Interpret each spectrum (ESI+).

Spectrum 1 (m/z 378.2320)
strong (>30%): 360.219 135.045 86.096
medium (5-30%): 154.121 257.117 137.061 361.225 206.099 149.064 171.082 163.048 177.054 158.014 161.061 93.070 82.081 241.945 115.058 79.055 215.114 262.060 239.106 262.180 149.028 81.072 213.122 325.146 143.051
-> Likely formula C21H31NO5 ([M+H]+, ion C21H32NO5+). Likely class: Benzodioxoles. This scan alone may not settle the call. (p = 0.92). Retention 3.0 min.
Candidates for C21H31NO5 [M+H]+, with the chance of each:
- O=C(CCCCCCC(O)C(O)c1ccc2c(c1)OCO2)N1CCCCC1 (in silico), p=0.17
- other, p=0.83
Assigned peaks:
- 360.219 = C21H30NO4+
- 262.180 = C16H24NO2+
- 177.054 = C10H9O3+
- 171.082 = C12H11O+
- 161.061 = C10H9O2+
- 154.121 = C9H16NO+
- 143.051 = C10H7O+
- 137.061 = C8H9O2+
- 135.045 = C8H7O2+
- 93.070 = C7H9+
- 86.096 = C5H12N+
- 79.055 = C6H7+

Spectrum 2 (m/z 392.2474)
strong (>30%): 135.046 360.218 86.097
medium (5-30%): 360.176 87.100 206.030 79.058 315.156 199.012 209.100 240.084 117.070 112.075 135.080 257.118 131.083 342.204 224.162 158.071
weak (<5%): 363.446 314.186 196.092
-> Best ion formula, uncertain: C22H34NO5+. This scan alone may not settle the call. (p = 0.67). Retention 3.3 min.
Assigned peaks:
- 360.218 = C21H30NO4+
- 342.204 = C21H28NO3+
- 315.156 = C19H23O4+
- 240.084 = C11H14NO5+
- 224.162 = C13H22NO2+
- 135.080 = C9H11O+
- 117.070 = C9H9+

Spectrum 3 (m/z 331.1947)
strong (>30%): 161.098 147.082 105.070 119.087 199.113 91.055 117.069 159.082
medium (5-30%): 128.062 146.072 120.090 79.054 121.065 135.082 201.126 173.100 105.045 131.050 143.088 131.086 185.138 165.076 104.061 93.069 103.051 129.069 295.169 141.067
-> Best ion formula, uncertain: C20H27O4+. (p = 0.54). Retention 3.1 min.
Assigned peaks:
- 295.169 = C20H23O2+
- 201.126 = C14H17O+
- 199.113 = C14H15O+
- 161.098 = C11H13O+
- 159.082 = C11H11O+
- 147.082 = C10H11O+
- 135.082 = C9H11O+
- 131.086 = C10H11+
- 131.050 = C9H7O+
- 129.069 = C10H9+
- 121.065 = C8H9O+
- 119.087 = C9H11+
- 117.069 = C9H9+
- 105.070 = C8H9+
- 93.069 = C7H9+
- 91.055 = C7H7+
- 79.054 = C6H7+

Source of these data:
Mass spectrometer: Maxis II HD Bruker q-TOF
Material: (2S,3S)-2-(3,4,5-trihydroxyphenyl)-3,4-dihydro-2H-chromene-3,5,7-triol
Run type: standard
Study: NIH NGC Natural Products 2406 Standards analyzed by untargeted LC-MS/MS in positive ionization mode - part 1
Keywords: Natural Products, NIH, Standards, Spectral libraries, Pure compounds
